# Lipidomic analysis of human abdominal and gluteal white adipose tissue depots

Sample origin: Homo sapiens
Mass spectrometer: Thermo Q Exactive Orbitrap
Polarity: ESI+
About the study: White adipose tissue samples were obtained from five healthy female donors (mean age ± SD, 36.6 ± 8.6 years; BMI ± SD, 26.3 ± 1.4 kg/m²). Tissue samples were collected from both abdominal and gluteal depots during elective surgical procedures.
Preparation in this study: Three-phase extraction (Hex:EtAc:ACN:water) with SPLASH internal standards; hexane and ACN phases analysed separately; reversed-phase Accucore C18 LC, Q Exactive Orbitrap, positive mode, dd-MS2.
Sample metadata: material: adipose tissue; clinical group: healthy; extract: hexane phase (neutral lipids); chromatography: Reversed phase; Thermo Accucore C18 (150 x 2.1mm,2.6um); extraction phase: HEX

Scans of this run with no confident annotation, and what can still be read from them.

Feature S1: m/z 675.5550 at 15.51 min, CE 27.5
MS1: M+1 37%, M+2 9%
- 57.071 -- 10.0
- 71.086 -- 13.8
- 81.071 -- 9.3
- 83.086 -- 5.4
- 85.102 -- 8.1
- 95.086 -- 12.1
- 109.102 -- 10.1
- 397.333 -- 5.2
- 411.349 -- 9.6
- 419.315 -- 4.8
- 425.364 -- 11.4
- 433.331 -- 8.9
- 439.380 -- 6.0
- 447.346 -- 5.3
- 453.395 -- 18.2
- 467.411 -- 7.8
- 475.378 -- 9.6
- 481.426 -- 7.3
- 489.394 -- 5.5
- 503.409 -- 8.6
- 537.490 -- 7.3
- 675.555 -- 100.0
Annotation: Ion C40H76NaO6+, likely [M+Na]+ of C40H76O6; structure open. Class: Glycerolipids.
Peak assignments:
m/z 57.071 C4H9+
m/z 71.086 C5H11+
m/z 81.071 C6H9+
m/z 83.086 C6H11+
m/z 85.102 C6H13+
m/z 95.086 C7H11+
m/z 109.102 C8H13+
m/z 397.333 C24H45O4+
m/z 411.349 C25H47O4+
m/z 419.315 C24H44NaO4+
m/z 433.331 C25H46NaO4+
m/z 439.380 C27H51O4+
m/z 447.346 C26H48NaO4+
m/z 467.411 C29H55O4+
m/z 475.378 C28H52NaO4+
m/z 489.394 C29H54NaO4+
m/z 503.409 C30H56NaO4+
m/z 537.490 C34H65O4+
m/z 675.555 C40H76NaO6+ precursor

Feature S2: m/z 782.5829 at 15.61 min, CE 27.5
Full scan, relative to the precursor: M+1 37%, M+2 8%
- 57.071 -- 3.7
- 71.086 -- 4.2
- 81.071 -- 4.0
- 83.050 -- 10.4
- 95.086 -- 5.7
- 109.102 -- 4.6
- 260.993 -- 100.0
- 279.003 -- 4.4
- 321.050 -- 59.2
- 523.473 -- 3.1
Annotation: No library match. No confident formula. Low-mass fragments fit 95.086 C7H11+, 83.050 C5H7O+.

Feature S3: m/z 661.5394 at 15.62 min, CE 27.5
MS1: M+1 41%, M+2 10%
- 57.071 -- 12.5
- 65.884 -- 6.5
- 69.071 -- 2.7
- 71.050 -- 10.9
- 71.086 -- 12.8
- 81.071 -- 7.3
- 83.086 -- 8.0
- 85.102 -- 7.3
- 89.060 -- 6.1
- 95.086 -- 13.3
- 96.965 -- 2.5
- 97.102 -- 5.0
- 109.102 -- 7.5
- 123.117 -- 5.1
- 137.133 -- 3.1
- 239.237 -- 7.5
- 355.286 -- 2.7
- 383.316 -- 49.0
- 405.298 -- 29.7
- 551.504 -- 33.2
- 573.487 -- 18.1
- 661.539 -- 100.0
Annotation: Ion C39H74NaO6+, likely [M+Na]+ of C39H74O6; structure open. Class: Glycerolipids.
Peak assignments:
m/z 57.071 C4H9+
m/z 69.071 C5H9+
m/z 71.050 C4H7O+
m/z 71.086 C5H11+
m/z 81.071 C6H9+
m/z 83.086 C6H11+
m/z 85.102 C6H13+
m/z 95.086 C7H11+
m/z 97.102 C7H13+
m/z 109.102 C8H13+
m/z 239.237 C16H31O+
m/z 355.286 C21H39O4+
m/z 405.298 C23H42NaO4+
m/z 573.487 C35H66NaO4+
m/z 661.539 C39H74NaO6+ precursor

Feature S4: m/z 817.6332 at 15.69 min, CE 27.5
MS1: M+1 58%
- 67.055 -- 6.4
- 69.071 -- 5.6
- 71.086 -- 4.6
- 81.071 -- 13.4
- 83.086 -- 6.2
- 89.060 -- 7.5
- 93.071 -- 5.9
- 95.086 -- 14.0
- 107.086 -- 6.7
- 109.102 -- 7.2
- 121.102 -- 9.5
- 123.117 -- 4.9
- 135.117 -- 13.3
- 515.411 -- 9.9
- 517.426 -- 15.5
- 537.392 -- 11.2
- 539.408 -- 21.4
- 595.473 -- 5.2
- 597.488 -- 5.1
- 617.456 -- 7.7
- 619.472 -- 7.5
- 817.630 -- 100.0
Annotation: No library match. No confident formula. Low-mass fragments fit 109.102 C8H13+, 107.086 C8H11+, 95.086 C7H11+, 93.071 C7H9+, 89.060 C4H9O2+, 83.086 C6H11+, 81.071 C6H9+, 71.086 C5H11+, 69.071 C5H9+, 67.055 C5H7+.

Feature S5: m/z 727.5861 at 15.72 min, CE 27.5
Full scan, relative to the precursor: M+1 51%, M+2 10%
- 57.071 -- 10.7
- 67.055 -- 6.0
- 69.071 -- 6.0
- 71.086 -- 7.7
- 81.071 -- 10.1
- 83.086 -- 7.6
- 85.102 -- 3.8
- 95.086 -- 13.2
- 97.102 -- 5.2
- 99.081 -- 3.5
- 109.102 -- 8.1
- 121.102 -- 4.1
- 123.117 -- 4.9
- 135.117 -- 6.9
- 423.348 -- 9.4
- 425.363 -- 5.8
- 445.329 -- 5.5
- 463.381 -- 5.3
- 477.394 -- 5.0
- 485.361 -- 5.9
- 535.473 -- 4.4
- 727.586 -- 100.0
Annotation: Ion C44H80NaO6+, likely [M+Na]+ of C44H80O6; structure open.
Peak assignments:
m/z 57.071 C4H9+
m/z 67.055 C5H7+
m/z 69.071 C5H9+
m/z 71.086 C5H11+
m/z 81.071 C6H9+
m/z 83.086 C6H11+
m/z 85.102 C6H13+
m/z 95.086 C7H11+
m/z 97.102 C7H13+
m/z 99.081 C6H11O+
m/z 109.102 C8H13+
m/z 425.363 C24H50NaO4+
m/z 463.381 C29H51O4+
m/z 485.361 C29H50NaO4+
m/z 727.586 C44H80NaO6+ precursor

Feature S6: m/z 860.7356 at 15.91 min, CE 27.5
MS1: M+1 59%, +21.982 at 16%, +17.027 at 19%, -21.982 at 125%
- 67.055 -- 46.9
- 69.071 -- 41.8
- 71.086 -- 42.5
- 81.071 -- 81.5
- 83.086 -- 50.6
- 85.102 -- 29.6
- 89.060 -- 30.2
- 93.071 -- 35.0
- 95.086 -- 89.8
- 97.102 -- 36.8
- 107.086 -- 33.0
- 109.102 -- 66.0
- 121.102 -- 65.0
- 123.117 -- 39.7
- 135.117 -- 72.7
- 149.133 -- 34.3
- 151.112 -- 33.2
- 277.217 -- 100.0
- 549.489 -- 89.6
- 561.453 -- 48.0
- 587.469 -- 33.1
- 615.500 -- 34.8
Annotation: Best ion formula, uncertain: C53H98NO7+.
Peak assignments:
m/z 67.055 C5H7+
m/z 69.071 C5H9+
m/z 71.086 C5H11+
m/z 81.071 C6H9+
m/z 83.086 C6H11+
m/z 85.102 C6H13+
m/z 93.071 C7H9+
m/z 95.086 C7H11+
m/z 97.102 C7H13+
m/z 107.086 C8H11+
m/z 109.102 C8H13+
m/z 151.112 C10H15O+
m/z 277.217 C18H29O2+
m/z 549.489 C35H65O4+
m/z 561.453 C35H61O5+
m/z 587.469 C37H63O5+
m/z 615.500 C39H67O5+

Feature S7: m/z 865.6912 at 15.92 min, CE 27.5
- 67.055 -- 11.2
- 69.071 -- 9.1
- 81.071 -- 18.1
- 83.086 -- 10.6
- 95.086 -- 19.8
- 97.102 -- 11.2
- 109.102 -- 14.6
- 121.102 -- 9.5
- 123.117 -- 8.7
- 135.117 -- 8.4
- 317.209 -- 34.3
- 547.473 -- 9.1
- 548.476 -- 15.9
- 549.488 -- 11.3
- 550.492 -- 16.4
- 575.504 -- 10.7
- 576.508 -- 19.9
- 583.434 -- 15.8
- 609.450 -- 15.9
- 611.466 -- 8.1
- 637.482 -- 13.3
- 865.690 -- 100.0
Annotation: Best ion formula, uncertain: C53H94NaO7+. The spectrum may be mixed.
Peak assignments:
m/z 67.055 C5H7+
m/z 69.071 C5H9+
m/z 81.071 C6H9+
m/z 83.086 C6H11+
m/z 95.086 C7H11+
m/z 97.102 C7H13+
m/z 109.102 C8H13+
m/z 317.209 C18H30NaO3+
m/z 549.488 C33H66NaO4+
m/z 583.434 C35H60NaO5+
m/z 609.450 C37H62NaO5+
m/z 611.466 C37H64NaO5+
m/z 637.482 C39H66NaO5+
m/z 865.690 C53H94NaO7+ precursor

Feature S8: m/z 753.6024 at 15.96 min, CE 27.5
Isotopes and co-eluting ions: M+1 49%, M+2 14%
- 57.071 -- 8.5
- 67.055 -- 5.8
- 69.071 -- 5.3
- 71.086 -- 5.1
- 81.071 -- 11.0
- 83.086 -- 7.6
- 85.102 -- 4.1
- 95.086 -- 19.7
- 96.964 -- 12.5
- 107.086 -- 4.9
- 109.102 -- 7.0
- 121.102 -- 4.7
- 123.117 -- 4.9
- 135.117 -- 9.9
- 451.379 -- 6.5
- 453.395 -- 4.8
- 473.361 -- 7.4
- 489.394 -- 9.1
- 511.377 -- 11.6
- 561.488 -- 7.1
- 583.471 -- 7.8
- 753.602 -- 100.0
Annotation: Best ion formula, uncertain: C46H82NaO6+.
Peak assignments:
m/z 57.071 C4H9+
m/z 67.055 C5H7+
m/z 69.071 C5H9+
m/z 71.086 C5H11+
m/z 81.071 C6H9+
m/z 83.086 C6H11+
m/z 85.102 C6H13+
m/z 95.086 C7H11+
m/z 107.086 C8H11+
m/z 109.102 C8H13+
m/z 473.361 C28H50NaO4+
m/z 489.394 C29H54NaO4+
m/z 511.377 C31H52NaO4+
m/z 561.488 C34H66NaO4+
m/z 583.471 C36H64NaO4+
m/z 753.602 C46H82NaO6+ precursor

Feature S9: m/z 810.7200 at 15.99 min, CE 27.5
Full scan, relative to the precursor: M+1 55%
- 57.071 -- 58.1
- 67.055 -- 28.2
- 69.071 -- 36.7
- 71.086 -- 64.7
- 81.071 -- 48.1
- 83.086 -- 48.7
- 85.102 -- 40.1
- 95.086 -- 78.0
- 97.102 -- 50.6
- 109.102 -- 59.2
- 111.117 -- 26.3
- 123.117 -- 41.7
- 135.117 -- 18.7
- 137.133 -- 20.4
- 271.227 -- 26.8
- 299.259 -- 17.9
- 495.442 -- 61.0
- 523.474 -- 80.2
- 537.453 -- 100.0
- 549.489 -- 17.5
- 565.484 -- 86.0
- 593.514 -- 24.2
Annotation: Best ion formula, uncertain: C49H96NO7+.
Peak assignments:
m/z 57.071 C4H9+
m/z 67.055 C5H7+
m/z 69.071 C5H9+
m/z 71.086 C5H11+
m/z 81.071 C6H9+
m/z 83.086 C6H11+
m/z 85.102 C6H13+
m/z 95.086 C7H11+
m/z 97.102 C7H13+
m/z 109.102 C8H13+
m/z 111.117 C8H15+
m/z 271.227 C16H31O3+
m/z 299.259 C18H35O3+
m/z 495.442 C31H59O4+
m/z 523.474 C33H63O4+
m/z 537.453 C33H61O5+
m/z 549.489 C35H65O4+
m/z 565.484 C35H65O5+

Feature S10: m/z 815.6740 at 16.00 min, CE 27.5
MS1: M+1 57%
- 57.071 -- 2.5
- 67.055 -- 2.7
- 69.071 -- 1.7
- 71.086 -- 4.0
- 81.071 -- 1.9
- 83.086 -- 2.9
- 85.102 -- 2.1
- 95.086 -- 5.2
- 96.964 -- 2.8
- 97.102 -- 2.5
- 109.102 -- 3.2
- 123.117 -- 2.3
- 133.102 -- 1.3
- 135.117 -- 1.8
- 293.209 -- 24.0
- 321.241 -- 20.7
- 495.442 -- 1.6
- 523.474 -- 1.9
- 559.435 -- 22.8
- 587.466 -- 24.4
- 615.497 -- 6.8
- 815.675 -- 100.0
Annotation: Best ion formula, uncertain: C49H92NaO7+.
Peak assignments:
m/z 57.071 C4H9+
m/z 67.055 C5H7+
m/z 69.071 C5H9+
m/z 71.086 C5H11+
m/z 81.071 C6H9+
m/z 83.086 C6H11+
m/z 85.102 C6H13+
m/z 95.086 C7H11+
m/z 97.102 C7H13+
m/z 109.102 C8H13+
m/z 133.102 C10H13+
m/z 293.209 C16H30NaO3+
m/z 321.241 C18H34NaO3+
m/z 559.435 C33H60NaO5+
m/z 587.466 C35H64NaO5+
m/z 615.497 C37H68NaO5+
m/z 815.675 C49H92NaO7+ precursor

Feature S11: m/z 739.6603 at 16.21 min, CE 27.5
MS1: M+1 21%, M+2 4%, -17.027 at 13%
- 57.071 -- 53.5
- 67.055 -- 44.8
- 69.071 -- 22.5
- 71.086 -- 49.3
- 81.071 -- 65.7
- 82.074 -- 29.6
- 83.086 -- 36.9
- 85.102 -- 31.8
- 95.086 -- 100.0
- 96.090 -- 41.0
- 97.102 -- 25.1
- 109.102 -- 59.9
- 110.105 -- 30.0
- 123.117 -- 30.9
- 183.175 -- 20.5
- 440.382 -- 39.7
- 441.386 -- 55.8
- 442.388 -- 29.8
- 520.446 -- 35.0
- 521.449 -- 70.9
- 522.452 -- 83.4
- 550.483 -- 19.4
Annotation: Best ion formula, uncertain: C44H87N2O6+. This ion alone may not settle the call.
Peak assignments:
m/z 57.071 C4H9+
m/z 67.055 C5H7+
m/z 69.071 C5H9+
m/z 71.086 C5H11+
m/z 81.071 C6H9+
m/z 83.086 C6H11+
m/z 85.102 C6H13+
m/z 95.086 C7H11+
m/z 97.102 C7H13+
m/z 109.102 C8H13+
m/z 183.175 C12H23O+

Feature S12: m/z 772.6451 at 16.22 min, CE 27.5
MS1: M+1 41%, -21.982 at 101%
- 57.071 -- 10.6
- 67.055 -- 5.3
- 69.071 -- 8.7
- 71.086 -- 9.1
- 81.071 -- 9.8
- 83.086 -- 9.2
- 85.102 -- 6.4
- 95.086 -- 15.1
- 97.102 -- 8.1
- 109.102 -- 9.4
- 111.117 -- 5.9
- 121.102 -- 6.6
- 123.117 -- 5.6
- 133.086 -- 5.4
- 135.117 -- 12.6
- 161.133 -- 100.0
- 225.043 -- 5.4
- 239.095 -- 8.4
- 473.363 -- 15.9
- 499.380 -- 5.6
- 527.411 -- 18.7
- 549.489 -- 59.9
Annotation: Best ion formula, uncertain: C48H86NO6+.
Peak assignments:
m/z 57.071 C4H9+
m/z 67.055 C5H7+
m/z 69.071 C5H9+
m/z 71.086 C5H11+
m/z 81.071 C6H9+
m/z 83.086 C6H11+
m/z 85.102 C6H13+
m/z 95.086 C7H11+
m/z 97.102 C7H13+
m/z 109.102 C8H13+
m/z 111.117 C8H15+
m/z 161.133 C12H17+
m/z 473.363 C30H49O4+
m/z 499.380 C32H51O4+
m/z 527.411 C34H55O4+
m/z 549.489 C35H65O4+

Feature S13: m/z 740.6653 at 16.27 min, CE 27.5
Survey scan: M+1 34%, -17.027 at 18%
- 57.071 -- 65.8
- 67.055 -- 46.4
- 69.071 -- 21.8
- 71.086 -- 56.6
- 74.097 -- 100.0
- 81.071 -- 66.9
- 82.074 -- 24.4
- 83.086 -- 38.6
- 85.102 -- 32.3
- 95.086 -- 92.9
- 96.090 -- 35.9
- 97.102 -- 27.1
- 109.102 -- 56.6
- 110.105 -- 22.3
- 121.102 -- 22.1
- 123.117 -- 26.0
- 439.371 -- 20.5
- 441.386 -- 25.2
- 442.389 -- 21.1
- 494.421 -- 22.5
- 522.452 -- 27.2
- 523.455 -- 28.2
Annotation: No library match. No confident formula. Low-mass fragments fit 109.102 C8H13+, 97.102 C7H13+, 95.086 C7H11+, 85.102 C6H13+, 83.086 C6H11+, 81.071 C6H9+, 74.097 C4H12N+, 71.086 C5H11+, 69.071 C5H9+, 67.055 C5H7+.

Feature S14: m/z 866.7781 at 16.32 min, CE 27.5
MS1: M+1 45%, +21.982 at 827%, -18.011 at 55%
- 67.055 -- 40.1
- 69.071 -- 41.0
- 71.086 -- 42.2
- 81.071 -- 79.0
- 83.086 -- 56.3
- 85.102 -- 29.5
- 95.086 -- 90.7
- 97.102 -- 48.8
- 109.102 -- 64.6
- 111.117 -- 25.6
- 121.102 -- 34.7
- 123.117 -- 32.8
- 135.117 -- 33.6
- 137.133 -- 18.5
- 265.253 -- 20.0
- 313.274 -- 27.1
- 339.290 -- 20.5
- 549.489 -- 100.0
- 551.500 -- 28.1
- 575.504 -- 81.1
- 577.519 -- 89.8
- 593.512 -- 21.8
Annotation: Best ion formula, uncertain: C53H104NO7+.
Peak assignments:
m/z 67.055 C5H7+
m/z 69.071 C5H9+
m/z 71.086 C5H11+
m/z 81.071 C6H9+
m/z 83.086 C6H11+
m/z 85.102 C6H13+
m/z 95.086 C7H11+
m/z 97.102 C7H13+
m/z 109.102 C8H13+
m/z 111.117 C8H15+
m/z 265.253 C18H33O+
m/z 313.274 C19H37O3+
m/z 339.290 C21H39O3+
m/z 549.489 C35H65O4+

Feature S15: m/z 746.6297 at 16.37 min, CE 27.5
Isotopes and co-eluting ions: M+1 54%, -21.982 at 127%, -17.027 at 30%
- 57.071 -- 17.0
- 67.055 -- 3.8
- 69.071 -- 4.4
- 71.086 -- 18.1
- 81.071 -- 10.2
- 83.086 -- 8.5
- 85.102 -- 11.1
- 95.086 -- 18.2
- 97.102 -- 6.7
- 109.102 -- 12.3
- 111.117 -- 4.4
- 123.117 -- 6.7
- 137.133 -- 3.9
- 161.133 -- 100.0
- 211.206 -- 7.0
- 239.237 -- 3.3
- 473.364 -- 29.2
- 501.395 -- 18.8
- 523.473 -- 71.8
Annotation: Ion C46H84NO6+, likely [M+NH4]+ of C46H80O6; structure open.
Possible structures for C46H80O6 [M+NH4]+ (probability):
CCCCCCCCCCCCCCCC(=O)OCC(COC(=O)CCCCCCCCCCCCC)OC(=O)C(C)c1ccc(CC(C)C)cc1 (in silico): 0.15
CCCCCCCCCCCCCCCC(=O)OCC(COC(=O)C(C)c1ccc(CC(C)C)cc1)OC(=O)CCCCCCCCCCCCC (in silico): 0.04
something else: 0.81
Peak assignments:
m/z 57.071 C4H9+
m/z 69.071 C5H9+
m/z 71.086 C5H11+
m/z 81.071 C6H9+
m/z 83.086 C6H11+
m/z 85.102 C6H13+
m/z 95.086 C7H11+
m/z 97.102 C7H13+
m/z 109.102 C8H13+
m/z 111.117 C8H15+
m/z 161.133 C12H17+
m/z 211.206 C14H27O+
m/z 473.364 C30H49O4+
m/z 501.395 C32H53O4+
m/z 523.473 C33H63O4+

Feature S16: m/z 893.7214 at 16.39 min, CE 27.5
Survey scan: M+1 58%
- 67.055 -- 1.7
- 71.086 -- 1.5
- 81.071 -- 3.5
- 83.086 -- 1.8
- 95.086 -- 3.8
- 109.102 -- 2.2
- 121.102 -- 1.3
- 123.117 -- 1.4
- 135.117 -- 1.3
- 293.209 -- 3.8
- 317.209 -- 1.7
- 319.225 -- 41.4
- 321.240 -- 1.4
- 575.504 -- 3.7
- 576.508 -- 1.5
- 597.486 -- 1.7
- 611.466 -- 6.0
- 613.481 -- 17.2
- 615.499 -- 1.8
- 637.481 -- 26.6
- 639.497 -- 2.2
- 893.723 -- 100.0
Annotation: Best ion formula, uncertain: C55H98NaO7+.
Peak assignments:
m/z 67.055 C5H7+
m/z 81.071 C6H9+
m/z 83.086 C6H11+
m/z 95.086 C7H11+
m/z 109.102 C8H13+
m/z 293.209 C16H30NaO3+
m/z 317.209 C18H30NaO3+
m/z 319.225 C18H32NaO3+
m/z 597.486 C37H66NaO4+
m/z 611.466 C37H64NaO5+
m/z 613.481 C37H66NaO5+
m/z 615.499 C37H68NaO5+
m/z 637.481 C39H66NaO5+
m/z 639.497 C39H68NaO5+
m/z 893.723 C55H98NaO7+ precursor

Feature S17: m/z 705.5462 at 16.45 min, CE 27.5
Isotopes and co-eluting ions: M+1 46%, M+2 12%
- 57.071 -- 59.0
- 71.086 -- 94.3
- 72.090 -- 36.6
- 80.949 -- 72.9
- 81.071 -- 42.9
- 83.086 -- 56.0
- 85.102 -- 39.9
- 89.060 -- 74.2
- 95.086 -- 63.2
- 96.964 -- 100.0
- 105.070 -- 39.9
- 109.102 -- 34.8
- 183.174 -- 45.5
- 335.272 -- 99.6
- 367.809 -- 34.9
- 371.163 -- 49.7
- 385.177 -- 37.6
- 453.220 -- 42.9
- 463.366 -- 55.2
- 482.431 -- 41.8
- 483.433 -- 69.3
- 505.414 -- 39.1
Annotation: Best ion formula, uncertain: C39H78O8P+. A better scan would help confirm this.

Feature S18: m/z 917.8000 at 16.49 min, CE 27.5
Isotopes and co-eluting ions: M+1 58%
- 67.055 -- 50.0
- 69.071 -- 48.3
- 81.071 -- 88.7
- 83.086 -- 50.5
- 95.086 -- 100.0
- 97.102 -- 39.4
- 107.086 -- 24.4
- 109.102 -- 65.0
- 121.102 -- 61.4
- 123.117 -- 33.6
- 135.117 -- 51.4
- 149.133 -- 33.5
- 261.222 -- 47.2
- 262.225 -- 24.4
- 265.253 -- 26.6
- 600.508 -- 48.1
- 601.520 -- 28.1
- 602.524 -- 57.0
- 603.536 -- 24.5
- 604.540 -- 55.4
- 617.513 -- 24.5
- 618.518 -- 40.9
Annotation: Best ion formula, uncertain: C57H106NO7+.

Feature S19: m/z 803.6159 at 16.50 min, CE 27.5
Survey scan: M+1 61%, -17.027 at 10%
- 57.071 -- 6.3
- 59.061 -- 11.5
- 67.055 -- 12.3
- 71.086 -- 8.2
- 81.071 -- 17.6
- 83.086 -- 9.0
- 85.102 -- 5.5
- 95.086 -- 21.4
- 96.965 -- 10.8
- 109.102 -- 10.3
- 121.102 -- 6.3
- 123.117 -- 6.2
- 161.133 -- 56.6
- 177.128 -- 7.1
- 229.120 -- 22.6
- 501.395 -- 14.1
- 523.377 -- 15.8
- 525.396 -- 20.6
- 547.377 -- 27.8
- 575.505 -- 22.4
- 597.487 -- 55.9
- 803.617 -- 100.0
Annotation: Ion C50H84NaO6+, likely [M+Na]+ of C50H84O6; structure open. Class: Glycerolipids.
Peak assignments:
m/z 57.071 C4H9+
m/z 67.055 C5H7+
m/z 71.086 C5H11+
m/z 81.071 C6H9+
m/z 83.086 C6H11+
m/z 85.102 C6H13+
m/z 95.086 C7H11+
m/z 109.102 C8H13+
m/z 161.133 C12H17+
m/z 177.128 C12H17O+
m/z 229.120 C13H18NaO2+
m/z 523.377 C32H52NaO4+
m/z 547.377 C34H52NaO4+
m/z 597.487 C37H66NaO4+
m/z 803.617 C50H84NaO6+ precursor

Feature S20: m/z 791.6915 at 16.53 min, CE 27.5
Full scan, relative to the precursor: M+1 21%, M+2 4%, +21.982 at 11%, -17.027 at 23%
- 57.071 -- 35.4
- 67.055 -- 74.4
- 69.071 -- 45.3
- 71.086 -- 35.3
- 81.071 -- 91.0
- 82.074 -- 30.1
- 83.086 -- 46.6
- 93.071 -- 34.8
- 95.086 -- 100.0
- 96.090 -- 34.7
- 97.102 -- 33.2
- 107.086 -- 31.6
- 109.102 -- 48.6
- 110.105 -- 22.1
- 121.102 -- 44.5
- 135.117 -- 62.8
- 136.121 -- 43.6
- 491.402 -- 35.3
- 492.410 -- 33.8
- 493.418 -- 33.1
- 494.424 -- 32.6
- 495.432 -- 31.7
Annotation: Best ion formula, uncertain: C48H91N2O6+. This ion alone may not settle the call.
Peak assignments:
m/z 57.071 C4H9+
m/z 67.055 C5H7+
m/z 69.071 C5H9+
m/z 71.086 C5H11+
m/z 81.071 C6H9+
m/z 83.086 C6H11+
m/z 93.071 C7H9+
m/z 95.086 C7H11+
m/z 97.102 C7H13+
m/z 107.086 C8H11+
m/z 109.102 C8H13+
m/z 494.424 C30H56NO4+

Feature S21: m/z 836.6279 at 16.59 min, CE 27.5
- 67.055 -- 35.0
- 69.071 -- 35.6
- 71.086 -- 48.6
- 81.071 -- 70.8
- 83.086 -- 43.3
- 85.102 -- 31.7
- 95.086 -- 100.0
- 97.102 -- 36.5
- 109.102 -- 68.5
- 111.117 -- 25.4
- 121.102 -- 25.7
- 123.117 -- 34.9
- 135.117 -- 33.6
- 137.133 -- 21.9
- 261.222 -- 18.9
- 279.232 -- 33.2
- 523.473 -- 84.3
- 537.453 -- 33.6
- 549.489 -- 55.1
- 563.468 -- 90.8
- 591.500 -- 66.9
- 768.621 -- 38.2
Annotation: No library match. No confident formula. Low-mass fragments fit 111.117 C8H15+, 109.102 C8H13+, 97.102 C7H13+, 95.086 C7H11+, 85.102 C6H13+, 83.086 C6H11+, 81.071 C6H9+, 71.086 C5H11+, 69.071 C5H9+, 67.055 C5H7+. The spectrum may be mixed.

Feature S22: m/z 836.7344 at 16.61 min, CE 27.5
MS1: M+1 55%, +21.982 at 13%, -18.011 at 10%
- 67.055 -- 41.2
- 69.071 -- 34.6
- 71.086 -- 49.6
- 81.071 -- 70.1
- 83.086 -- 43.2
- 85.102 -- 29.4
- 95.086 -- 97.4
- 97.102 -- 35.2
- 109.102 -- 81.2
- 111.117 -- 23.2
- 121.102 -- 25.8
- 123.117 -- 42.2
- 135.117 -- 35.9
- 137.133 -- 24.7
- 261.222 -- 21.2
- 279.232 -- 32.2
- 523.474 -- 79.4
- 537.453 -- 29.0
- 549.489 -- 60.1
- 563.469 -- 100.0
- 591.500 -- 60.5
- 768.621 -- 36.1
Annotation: Best ion formula, uncertain: C51H98NO7+. Class: Glycerolipids.
Peak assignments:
m/z 67.055 C5H7+
m/z 69.071 C5H9+
m/z 71.086 C5H11+
m/z 81.071 C6H9+
m/z 83.086 C6H11+
m/z 85.102 C6H13+
m/z 95.086 C7H11+
m/z 97.102 C7H13+
m/z 109.102 C8H13+
m/z 111.117 C8H15+
m/z 261.222 C18H29O+
m/z 279.232 C18H31O2+
m/z 523.474 C33H63O4+
m/z 537.453 C33H61O5+
m/z 549.489 C35H65O4+
m/z 563.469 C35H63O5+
m/z 591.500 C37H67O5+
